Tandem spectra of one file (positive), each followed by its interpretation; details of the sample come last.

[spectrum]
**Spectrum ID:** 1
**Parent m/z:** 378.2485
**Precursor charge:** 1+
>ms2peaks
74.0965 (100) <C4H12N+>
257.2938 (74)
123.0800 (73) <C8H11O+>
110.0594 (71) <C6H8NO+>
99.9418 (67)
Call: Tentative composition C18H36NO7+. The spectrum may be mixed. tR 26.5 min. Energy setting: 30.

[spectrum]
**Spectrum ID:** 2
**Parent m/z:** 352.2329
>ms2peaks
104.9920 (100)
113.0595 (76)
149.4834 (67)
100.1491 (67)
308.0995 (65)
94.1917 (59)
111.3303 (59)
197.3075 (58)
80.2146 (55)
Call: Tentative composition C16H34NO7+. Another ion of the same compound would help confirm this. Much of the strong signal is not assigned to this ion. tR 26.4 min. Energy setting: 30.

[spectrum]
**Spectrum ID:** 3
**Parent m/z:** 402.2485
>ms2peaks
88.1121 (100) <C5H14N+>
74.0968 (43) <C4H12N+>
72.9133 (29)
168.0378 (26)
266.9710 (25)
Call: Tentative composition C20H36NO7+. The spectrum may be mixed. tR 26.4 min. Energy setting: 30.

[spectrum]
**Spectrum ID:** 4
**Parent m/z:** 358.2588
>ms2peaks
88.1118 (100) <C5H14N+>
59.0602 (74)
322.0492 (53)
74.0959 (51) <C4H12N+>
Call: Tentative composition C19H36NO5+. Another ion of the same compound would help confirm this. The spectrum may be mixed. tR 26.5 min. Energy setting: 30.

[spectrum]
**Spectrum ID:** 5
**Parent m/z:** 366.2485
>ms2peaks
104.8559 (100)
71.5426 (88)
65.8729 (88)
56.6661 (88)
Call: Tentative composition C17H36NO7+. Another ion of the same compound would help confirm this. Much of the strong signal is not assigned to this ion. tR 26.5 min. Energy setting: 30.

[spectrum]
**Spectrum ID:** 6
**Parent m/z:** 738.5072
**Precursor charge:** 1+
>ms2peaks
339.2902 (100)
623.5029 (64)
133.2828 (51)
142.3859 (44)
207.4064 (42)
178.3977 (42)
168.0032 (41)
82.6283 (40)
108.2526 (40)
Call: Tentative composition C41H73NO8P+. Much of the strong signal is not assigned to this ion. tR 26.4 min. Energy setting: 30.

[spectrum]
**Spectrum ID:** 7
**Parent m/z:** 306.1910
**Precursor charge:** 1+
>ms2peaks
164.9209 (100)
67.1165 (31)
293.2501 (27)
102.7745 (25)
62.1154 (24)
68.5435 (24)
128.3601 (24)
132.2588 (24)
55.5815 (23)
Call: Tentative composition C14H28NO6+. This scan alone may not settle the call. Much of the strong signal is not assigned to this ion. tR 26.4 min. Energy setting: 30.

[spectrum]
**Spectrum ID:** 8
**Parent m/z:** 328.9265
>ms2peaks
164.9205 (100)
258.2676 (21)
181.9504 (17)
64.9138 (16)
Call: Reads as inorganic or metal-containing ion. The spectrum may be mixed. tR 26.5 min. Energy setting: 30.

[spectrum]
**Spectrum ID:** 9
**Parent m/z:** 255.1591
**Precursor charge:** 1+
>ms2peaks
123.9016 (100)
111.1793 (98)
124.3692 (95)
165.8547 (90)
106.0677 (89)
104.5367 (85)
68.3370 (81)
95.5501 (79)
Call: Tentative composition C14H23O4+. This scan alone may not settle the call. Much of the strong signal is not assigned to this ion. The spectrum may be mixed. tR 26.5 min. Energy setting: 30.

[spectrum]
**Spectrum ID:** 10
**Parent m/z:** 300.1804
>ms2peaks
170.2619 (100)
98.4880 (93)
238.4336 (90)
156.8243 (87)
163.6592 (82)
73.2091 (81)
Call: Tentative composition C15H26NO5+. Another ion of the same compound would help confirm this. Much of the strong signal is not assigned to this ion. tR 26.5 min. Energy setting: 30.

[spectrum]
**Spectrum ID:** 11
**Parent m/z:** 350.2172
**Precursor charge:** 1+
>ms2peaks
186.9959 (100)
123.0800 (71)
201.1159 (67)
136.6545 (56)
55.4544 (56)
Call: The ion is C16H32NO7+. This scan alone may not settle the call. Much of the strong signal is not assigned to this ion. tR 26.5 min. Energy setting: 30.

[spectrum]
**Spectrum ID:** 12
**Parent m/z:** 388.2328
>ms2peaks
88.1119 (100) <C5H14N+>
274.9183 (27)
74.0970 (25) <C4H12N+>
94.1289 (23)
Call: Tentative composition C19H34NO7+. Another ion of the same compound would help confirm this. The spectrum may be mixed. tR 26.5 min. Energy setting: 30.

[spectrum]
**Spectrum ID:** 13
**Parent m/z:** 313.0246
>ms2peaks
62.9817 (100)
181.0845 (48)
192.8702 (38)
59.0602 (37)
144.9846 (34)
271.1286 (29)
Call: Reads as inorganic or metal-containing ion. The spectrum may be mixed. tR 26.4 min. Energy setting: 30.

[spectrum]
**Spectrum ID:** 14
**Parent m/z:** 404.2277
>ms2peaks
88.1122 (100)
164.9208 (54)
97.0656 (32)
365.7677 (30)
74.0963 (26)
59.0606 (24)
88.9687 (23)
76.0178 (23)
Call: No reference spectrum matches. No formula scored well. Small ions: 88.1122 C5H14N+, 74.0963 C4H12N+, 59.0606 C2H7N2+. The spectrum may be mixed. tR 26.5 min. Energy setting: 30.

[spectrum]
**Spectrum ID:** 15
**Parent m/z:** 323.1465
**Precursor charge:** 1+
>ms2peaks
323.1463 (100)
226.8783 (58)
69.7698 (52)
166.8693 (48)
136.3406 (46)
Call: The ion is C15H24NaO6+. Another ion of the same compound would help confirm this. Much of the strong signal is not assigned to this ion. tR 26.5 min. Energy setting: 30.

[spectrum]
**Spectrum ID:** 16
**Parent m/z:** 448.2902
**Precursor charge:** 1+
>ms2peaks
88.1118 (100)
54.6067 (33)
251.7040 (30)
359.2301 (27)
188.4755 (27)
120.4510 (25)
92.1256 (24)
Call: The ion is C22H42NO8+. This scan alone may not settle the call. Much of the strong signal is not assigned to this ion. tR 26.5 min. Energy setting: 30.

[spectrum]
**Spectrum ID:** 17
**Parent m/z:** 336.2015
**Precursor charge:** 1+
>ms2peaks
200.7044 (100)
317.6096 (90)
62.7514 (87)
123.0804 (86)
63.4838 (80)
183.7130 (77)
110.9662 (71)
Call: The ion is C15H30NO7+. Another ion of the same compound would help confirm this. Much of the strong signal is not assigned to this ion. tR 26.5 min. Energy setting: 30.

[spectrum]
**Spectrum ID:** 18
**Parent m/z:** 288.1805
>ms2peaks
88.0757 (100) <C4H10NO+>
106.0860 (77) <C4H12NO2+ (loss of C10H14O3)>
167.8483 (73)
68.8925 (68)
Call: Tentative composition C14H26NO5+. The spectrum may be mixed. tR 26.4 min. Energy setting: 30.

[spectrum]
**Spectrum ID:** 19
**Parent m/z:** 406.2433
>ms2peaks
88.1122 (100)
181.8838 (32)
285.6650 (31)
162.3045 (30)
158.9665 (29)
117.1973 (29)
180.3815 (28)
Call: Tentative composition C19H36NO8+. This scan alone may not settle the call. Much of the strong signal is not assigned to this ion. tR 26.5 min. Energy setting: 30.

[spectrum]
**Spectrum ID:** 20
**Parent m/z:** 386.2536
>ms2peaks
88.1122 (100) <C5H14N+>
96.8871 (30)
76.0049 (29)
109.0645 (28) <C7H9O+>
Call: Tentative composition C20H36NO6+. The spectrum may be mixed. tR 26.5 min. Energy setting: 30.

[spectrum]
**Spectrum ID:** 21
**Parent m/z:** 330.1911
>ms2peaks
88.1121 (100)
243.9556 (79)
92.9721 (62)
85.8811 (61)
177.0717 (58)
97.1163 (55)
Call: Tentative composition C16H28NO6+. Much of the strong signal is not assigned to this ion. The spectrum may be mixed. tR 26.5 min. Energy setting: 30.

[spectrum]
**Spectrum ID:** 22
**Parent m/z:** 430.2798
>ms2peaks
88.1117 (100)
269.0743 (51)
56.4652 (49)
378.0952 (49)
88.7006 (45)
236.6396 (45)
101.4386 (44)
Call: Tentative composition C22H40NO7+. Another ion of the same compound would help confirm this. Much of the strong signal is not assigned to this ion. tR 26.5 min. Energy setting: 30.

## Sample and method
Species: Caenorhabditis elegans
Instrument: Thermo Orbitrap ID-X Tribrid
Material: whole worms (day 1 adults)
Genotype: wild type
Medium: NGM plates with OP50, 51 mM NaCl
Method: positive mode lipidomics, C18
Time: day 1 adult
This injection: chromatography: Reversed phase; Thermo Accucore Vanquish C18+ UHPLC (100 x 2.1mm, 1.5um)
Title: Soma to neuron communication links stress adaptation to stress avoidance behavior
